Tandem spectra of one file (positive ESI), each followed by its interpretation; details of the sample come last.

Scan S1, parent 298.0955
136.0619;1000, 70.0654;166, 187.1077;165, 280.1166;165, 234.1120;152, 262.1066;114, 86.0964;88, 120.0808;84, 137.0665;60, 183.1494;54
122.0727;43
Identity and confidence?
[M+H]+ of C11H15N5O3S, probably 5'-methylthioadenosine, CSCC1OC(n2cnc3c(N)ncnc32)C(O)C1O. Observed at 0.9 min.
Candidates for C11H15N5O3S [M+H]+, with the chance of each: 5'-methylthioadenosine, CSCC1OC(n2cnc3c(N)ncnc32)C(O)C1O 80%; not listed 20%
Peak formulas, by exact mass: 70.0654 = C4H8N+; 86.0964 = C5H12N+; 120.0808 = C8H10N+; 136.0619 = C5H6N5+ protonated adenine; 234.1120 = C11H14N4O2+•

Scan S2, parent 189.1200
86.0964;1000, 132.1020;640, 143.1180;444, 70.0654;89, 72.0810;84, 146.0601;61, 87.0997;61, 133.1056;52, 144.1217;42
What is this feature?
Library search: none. No formula scored well. Observed at 0.9 min.

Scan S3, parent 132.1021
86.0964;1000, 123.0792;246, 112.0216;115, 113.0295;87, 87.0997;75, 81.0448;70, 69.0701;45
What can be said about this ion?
Tentatively Leucine, CC(C)CC(N)C(=O)O or a related isomer (C6H13NO2, [M+H]+). Observed at 1.1 min.
Candidates for C6H13NO2 [M+H]+, with the chance of each: Leucine, CC(C)CC(N)C(=O)O 58%; Isoleucine, CCC(C)C(N)C(=O)O 8%; not listed 34%
Peak formulas, by exact mass: 69.0701 = C5H9+; 86.0964 = C5H12N+

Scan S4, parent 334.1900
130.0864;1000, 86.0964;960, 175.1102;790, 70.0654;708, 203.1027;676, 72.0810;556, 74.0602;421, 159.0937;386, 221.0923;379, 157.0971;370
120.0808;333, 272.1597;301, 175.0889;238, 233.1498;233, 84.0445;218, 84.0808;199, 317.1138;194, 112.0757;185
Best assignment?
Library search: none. No formula scored well. Small ions: 120.0808 C8H10N+, 86.0964 C5H12N+, 84.0808 C5H10N+, 84.0445 C4H6NO+, 74.0602 C3H8NO+, 72.0810 C4H10N+, 70.0654 C4H8N+. Observed at 1.6 min.

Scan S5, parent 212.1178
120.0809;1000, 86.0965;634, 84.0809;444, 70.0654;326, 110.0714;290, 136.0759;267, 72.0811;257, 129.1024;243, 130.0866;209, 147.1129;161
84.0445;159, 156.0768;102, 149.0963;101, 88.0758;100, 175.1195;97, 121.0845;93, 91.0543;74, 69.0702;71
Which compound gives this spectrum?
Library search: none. Formula candidates: C13H14N3+ (score 0.48, explains 52%). Small ions: 120.0809 C8H10N+, 91.0543 C7H7+, 88.0758 C4H10NO+, 86.0965 C5H12N+, 84.0809 C5H10N+, 72.0811 C4H10N+, 70.0654 C4H8N+, 69.0702 C5H9+. Observed at 1.6 min.

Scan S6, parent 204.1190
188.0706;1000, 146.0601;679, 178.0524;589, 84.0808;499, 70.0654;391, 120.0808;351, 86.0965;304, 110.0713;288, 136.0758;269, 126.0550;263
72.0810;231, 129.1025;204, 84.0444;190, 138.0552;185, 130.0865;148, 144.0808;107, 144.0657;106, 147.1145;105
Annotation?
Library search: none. No formula scored well. Observed at 1.7 min.

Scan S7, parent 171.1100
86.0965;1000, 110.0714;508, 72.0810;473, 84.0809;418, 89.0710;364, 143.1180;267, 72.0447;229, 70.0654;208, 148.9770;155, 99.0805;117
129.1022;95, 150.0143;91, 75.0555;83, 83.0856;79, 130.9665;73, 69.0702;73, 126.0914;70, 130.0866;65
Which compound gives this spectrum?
C8H15N2O2+; most likely C8H14N2O2 as [M+H]+. No structure assigned. Observed at 1.8 min.
Peak formulas, by exact mass: 69.0702 = C5H9+; 70.0654 = C4H8N+; 72.0447 = C3H6NO+; 72.0810 = C4H10N+; 75.0555 = C2H7N2O+; 83.0856 = C6H11+; 84.0809 = C5H10N+; 86.0965 = C5H12N+; 89.0710 = C3H9N2O+; 99.0805 = C6H11O+; 126.0914 = C7H12NO+; 129.1022 = C6H13N2O+; 130.0866 = C6H12NO2+; 143.1180 = C7H15N2O+

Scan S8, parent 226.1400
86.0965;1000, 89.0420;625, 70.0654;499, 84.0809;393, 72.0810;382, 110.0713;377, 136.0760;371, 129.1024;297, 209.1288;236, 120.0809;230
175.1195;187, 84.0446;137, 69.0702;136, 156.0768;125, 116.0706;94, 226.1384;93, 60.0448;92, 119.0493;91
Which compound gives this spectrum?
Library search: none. No formula scored well. Small ions: 116.0706 C5H10NO2+, 86.0965 C5H12N+, 84.0809 C5H10N+, 72.0810 C4H10N+, 70.0654 C4H8N+, 69.0702 C5H9+, 60.0448 C2H6NO+. Observed at 1.9 min.

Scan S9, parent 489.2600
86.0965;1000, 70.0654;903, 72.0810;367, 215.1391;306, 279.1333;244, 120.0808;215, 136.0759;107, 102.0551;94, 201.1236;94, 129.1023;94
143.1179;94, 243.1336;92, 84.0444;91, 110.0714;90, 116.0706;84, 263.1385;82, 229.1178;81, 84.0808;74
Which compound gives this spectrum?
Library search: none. Formula candidates: C26H37N2O7+ (score 0.19, explains 90%). Small ions: 120.0808 C8H10N+, 116.0706 C5H10NO2+, 102.0551 C4H8NO2+, 86.0965 C5H12N+, 84.0808 C5H10N+, 84.0444 C4H6NO+, 72.0810 C4H10N+, 70.0654 C4H8N+. Observed at 2.3 min.

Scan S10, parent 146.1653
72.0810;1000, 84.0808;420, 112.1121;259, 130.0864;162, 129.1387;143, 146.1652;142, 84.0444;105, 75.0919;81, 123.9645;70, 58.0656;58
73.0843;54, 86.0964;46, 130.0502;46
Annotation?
[M+H]+ of C7H19N3, probably spermidine, NCCCCNCCCN. Likely class: Organonitrogen compounds. Observed at 2.3 min.
Candidates for C7H19N3 [M+H]+, with the chance of each: spermidine, NCCCCNCCCN 88%; not listed 12%
Peak formulas, by exact mass: 58.0656 = C3H8N+; 72.0810 = C4H10N+ (*CCCCN); 75.0919 = C3H11N2+; 86.0964 = C5H12N+; 129.1387 = C7H17N2+; 146.1652 = C7H20N3+ precursor

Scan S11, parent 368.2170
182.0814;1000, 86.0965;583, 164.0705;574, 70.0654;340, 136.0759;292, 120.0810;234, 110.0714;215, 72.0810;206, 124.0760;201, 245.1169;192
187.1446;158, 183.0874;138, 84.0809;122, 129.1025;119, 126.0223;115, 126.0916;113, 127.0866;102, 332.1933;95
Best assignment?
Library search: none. Formula candidates: C18H30N3O5+ (score 0.28, explains 90%). Small ions: 129.1025 C6H13N2O+, 126.0916 C7H12NO+, 120.0810 C8H10N+, 86.0965 C5H12N+, 84.0809 C5H10N+, 72.0810 C4H10N+, 70.0654 C4H8N+. Observed at 2.4 min.

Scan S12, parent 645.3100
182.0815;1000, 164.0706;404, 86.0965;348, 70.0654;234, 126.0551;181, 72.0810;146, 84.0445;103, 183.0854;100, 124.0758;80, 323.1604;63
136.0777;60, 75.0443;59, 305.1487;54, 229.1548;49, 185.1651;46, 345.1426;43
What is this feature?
Ion formula probably C32H45N4O10+. This ion alone may not settle the call. Observed at 2.4 min.
Peak formulas, by exact mass: 70.0654 = C4H8N+; 72.0810 = C4H10N+; 75.0443 = C3H7O2+; 84.0445 = C4H6NO+; 86.0965 = C5H12N+; 124.0758 = C7H10NO+; 126.0551 = C6H8NO2+; 164.0706 = C9H10NO2+; 182.0815 = C9H12NO3+; 185.1651 = C10H21N2O+; 229.1548 = C11H21N2O3+; 305.1487 = C16H21N2O4+; 323.1604 = C16H23N2O5+

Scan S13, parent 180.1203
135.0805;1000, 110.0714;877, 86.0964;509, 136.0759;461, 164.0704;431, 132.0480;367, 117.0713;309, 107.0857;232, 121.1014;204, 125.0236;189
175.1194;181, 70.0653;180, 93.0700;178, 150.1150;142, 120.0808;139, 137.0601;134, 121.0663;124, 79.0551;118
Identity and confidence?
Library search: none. No formula scored well. Observed at 2.6 min.

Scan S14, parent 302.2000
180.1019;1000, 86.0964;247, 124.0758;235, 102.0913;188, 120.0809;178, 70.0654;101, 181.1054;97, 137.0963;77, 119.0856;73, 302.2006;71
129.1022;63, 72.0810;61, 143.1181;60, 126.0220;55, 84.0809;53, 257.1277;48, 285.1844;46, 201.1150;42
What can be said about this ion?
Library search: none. No formula scored well. Small ions: 86.0964 C5H12N+, 84.0809 C5H10N+, 72.0810 C4H10N+, 70.0654 C4H8N+. Observed at 2.7 min.

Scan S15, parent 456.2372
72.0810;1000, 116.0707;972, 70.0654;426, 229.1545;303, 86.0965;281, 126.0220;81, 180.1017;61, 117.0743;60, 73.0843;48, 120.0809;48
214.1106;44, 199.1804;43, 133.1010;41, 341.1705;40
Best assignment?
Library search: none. No formula scored well. Small ions: 116.0707 C5H10NO2+, 86.0965 C5H12N+, 72.0810 C4H10N+, 70.0654 C4H8N+. Observed at 3.0 min.

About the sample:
Source: Mus musculus
Acquired on: Q Exactive
Study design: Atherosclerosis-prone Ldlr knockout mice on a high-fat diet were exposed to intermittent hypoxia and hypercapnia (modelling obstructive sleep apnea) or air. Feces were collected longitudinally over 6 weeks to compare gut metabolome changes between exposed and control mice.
Run details: material: feces; method: RPLC positive mode Q Exactive; health: healthy; time: age 12 weeks; medium: high-fat diet; treatment: air (control); genotype: Ldlr knockout
Title: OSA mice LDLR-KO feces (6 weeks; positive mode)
